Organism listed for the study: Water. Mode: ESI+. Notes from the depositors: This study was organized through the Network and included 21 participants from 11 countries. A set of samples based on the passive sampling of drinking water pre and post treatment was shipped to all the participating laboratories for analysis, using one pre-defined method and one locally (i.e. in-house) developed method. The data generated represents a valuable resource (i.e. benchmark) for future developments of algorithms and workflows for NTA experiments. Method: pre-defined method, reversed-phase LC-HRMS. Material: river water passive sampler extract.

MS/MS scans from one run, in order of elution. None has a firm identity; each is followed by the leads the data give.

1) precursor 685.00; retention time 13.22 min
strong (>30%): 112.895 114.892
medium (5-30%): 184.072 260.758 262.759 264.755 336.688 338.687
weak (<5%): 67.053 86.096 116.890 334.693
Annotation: Reads as inorganic or metal-containing ion. Estimated probability 0.80.

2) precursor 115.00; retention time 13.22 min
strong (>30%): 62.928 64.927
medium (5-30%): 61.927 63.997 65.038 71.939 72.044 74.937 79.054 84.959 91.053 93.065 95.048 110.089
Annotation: No formula scored well. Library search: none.

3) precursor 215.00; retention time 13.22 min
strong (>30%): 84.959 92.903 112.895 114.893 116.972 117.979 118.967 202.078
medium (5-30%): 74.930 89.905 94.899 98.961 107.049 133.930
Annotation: Reads as inorganic or metal-containing ion. Estimated probability 0.80.
